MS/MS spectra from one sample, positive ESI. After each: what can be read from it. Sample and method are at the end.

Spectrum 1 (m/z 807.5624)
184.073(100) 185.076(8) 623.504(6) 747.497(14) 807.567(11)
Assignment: Likely formula C45H76NO8P ([M+NH4]+, ion C45H80N2O8P+). It comes off at 364 s.
Peaks: 807.567 C45H80N2O8P+ precursor | 747.497 C43H72O8P+ (loss of C2H8N2) | 184.073 C5H15NO4P+

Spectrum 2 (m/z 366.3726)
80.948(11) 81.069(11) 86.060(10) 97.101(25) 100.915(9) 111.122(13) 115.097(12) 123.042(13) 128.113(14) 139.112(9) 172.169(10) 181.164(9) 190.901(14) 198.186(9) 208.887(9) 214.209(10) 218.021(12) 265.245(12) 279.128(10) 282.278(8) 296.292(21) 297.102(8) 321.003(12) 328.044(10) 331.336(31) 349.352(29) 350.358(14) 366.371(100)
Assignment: A weak lead: FA 24:1 amide, C24H47NO, [M+H]+. It comes off at 381 s.

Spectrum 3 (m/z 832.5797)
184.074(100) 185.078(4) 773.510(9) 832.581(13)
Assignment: Ion formula probably C48H83NO8P+. It comes off at 360 s.
Peaks: 832.581 C48H83NO8P+ precursor | 773.510 C45H74O8P+ (loss of C3H9N)

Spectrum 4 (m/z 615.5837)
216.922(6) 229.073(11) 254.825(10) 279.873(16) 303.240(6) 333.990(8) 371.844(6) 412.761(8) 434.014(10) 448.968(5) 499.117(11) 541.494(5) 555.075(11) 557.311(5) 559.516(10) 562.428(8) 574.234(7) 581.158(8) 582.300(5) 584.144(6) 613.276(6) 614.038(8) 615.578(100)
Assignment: Ion formula probably C38H76N2NaO2+. Another ion of the same compound would help confirm this. It comes off at 370 s.

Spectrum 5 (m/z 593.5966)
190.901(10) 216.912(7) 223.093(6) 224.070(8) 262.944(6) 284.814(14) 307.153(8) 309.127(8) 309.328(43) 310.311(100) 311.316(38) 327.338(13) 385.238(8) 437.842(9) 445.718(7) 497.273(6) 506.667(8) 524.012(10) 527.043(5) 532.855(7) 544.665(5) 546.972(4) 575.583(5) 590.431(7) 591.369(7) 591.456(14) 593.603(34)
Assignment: [M+H]+ of C38H76N2O2; a weak lead is CCCCCCCCCCCCCCCCCC(=O)NCCNC(=O)CCCCCCCCCCCCCCCCC or something close to it. Likely class: Fatty Acyls. It comes off at 375 s.
Chance of each structure for C38H76N2O2 [M+H]+: CCCCCCCCCCCCCCCCCC(=O)NCCNC(=O)CCCCCCCCCCCCCCCCC 0.52 | none of these 0.48
Peaks: 593.603 C38H77N2O2+ precursor | 575.583 C38H75N2O+ (loss of H2O) | 327.338 C20H43N2O+ | 310.311 C20H40NO+ | 309.328 C20H41N2+

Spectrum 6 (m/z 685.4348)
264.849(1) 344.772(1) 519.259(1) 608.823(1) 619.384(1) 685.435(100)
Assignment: [M+Na]+ of C42H63O4P; a weak lead is Tris(2,4-di-tert-butylphenyl)phosphate, CC(C)(C)c1ccc(OP(=O)(Oc2ccc(C(C)(C)C)cc2C(C)(C)C)Oc2ccc(C(C)(C)C)cc2C(C)(C)C)c(C(C)(C)C)c1 or something close to it. Another ion of the same compound would help confirm this. It comes off at 376 s.
Peaks: 685.435 C42H63NaO4P+ precursor | 519.259 C30H41NaO4P+

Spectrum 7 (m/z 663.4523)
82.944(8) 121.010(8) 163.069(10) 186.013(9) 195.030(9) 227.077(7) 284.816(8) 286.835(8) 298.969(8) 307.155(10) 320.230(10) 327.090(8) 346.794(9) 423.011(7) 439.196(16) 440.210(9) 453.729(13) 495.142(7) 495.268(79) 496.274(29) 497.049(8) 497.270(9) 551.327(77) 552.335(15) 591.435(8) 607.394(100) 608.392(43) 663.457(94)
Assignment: [M+H]+ of C42H63O4P; a weak lead is Tris(2,4-di-tert-butylphenyl)phosphate, CC(C)(C)c1ccc(OP(=O)(Oc2ccc(C(C)(C)C)cc2C(C)(C)C)Oc2ccc(C(C)(C)C)cc2C(C)(C)C)c(C(C)(C)C)c1 or something close to it. Likely class: Organic phosphoric acids and derivatives. It comes off at 376 s.
Chance of each structure for C42H63O4P [M+H]+: Tris(2,4-di-tert-butylphenyl)phosphate, CC(C)(C)c1ccc(OP(=O)(Oc2ccc(C(C)(C)C)cc2C(C)(C)C)Oc2ccc(C(C)(C)C)cc2C(C)(C)C)c(C(C)(C)C)c1 0.43 | tris(2,6-ditert-butylphenyl) phosphate, CC(C)(C)c1cccc(C(C)(C)C)c1OP(=O)(Oc1c(C(C)(C)C)cccc1C(C)(C)C)Oc1c(C(C)(C)C)cccc1C(C)(C)C 0.05 | none of these 0.52
Peaks: 663.457 C42H64O4P+ precursor | 607.394 C38H56O4P+ (loss of C4H8) | 551.327 C34H48O4P+ | 495.268 C30H40O4P+

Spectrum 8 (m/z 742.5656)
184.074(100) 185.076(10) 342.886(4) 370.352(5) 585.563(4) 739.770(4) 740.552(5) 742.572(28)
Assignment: Ion formula probably C42H81NO7P+. A better scan would help confirm this. It comes off at 359 s.
Peaks: 742.572 C42H81NO7P+ precursor | 585.563 C40H73O2+

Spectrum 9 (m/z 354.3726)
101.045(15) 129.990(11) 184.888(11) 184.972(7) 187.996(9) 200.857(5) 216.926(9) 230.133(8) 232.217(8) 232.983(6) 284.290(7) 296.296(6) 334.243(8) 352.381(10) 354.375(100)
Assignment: Ion formula probably C23H48NO+. A better scan would help confirm this. It comes off at 369 s.

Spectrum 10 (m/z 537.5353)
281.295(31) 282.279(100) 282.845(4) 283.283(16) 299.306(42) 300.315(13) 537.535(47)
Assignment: [M+H]+ of C34H68N2O2; a weak lead is N-[2-(hexadecanoylamino)ethyl]hexadecanamide, CCCCCCCCCCCCCCCC(=O)NCCNC(=O)CCCCCCCCCCCCCCC or something close to it. Likely class: Fatty Acyls. It comes off at 361 s.
Chance of each structure for C34H68N2O2 [M+H]+: N-[2-(hexadecanoylamino)ethyl]hexadecanamide, CCCCCCCCCCCCCCCC(=O)NCCNC(=O)CCCCCCCCCCCCCCC 0.65 | none of these 0.35
Peaks: 537.535 C34H69N2O2+ precursor | 299.306 C18H39N2O+ | 282.279 C18H36NO+ | 281.295 C18H37N2+

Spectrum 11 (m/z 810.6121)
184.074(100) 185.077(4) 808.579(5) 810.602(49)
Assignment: Ion formula probably C46H85NO8P+. It comes off at 387 s.

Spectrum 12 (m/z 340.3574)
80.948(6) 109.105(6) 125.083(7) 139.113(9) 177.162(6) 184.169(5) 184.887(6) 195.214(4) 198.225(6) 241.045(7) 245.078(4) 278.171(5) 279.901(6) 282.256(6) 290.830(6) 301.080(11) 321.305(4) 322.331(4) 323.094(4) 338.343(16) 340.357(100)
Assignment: Ion formula probably C22H46NO+. A better scan would help confirm this. It comes off at 381 s.

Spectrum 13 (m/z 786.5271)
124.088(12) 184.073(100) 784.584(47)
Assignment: Ion formula probably C42H77NO10P+. Likely class: Glycerophospholipids. A better scan would help confirm this. It comes off at 378 s.
Peaks: 184.073 C5H15NO4P+

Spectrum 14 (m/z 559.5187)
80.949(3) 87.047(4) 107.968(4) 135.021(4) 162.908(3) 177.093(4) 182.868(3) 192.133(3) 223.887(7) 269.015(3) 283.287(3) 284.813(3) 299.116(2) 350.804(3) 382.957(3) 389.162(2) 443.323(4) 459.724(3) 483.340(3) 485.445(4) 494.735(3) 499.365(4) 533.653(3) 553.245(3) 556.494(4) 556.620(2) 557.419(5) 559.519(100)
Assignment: The ion is C34H68N2NaO2+. Another ion of the same compound would help confirm this. It comes off at 360 s.

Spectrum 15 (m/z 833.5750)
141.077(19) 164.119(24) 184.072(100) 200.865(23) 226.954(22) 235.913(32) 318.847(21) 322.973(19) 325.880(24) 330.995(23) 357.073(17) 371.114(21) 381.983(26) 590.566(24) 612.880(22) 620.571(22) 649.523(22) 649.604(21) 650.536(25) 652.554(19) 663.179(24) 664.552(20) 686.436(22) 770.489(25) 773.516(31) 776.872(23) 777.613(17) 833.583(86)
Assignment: Ion formula probably C47H82N2O8P+. A better scan would help confirm this. It comes off at 389 s.

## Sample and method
Sample origin: Homo sapiens
MS platform: maXis
Preparation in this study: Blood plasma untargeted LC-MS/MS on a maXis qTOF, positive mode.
Material: blood plasma
Treatment: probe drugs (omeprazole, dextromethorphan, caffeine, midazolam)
Method: LC-MS/MS positive mode maXis
Clinical group: before antibiotics
Time: 360 min after dosing
Project: INN - Drug Metabolism Blood
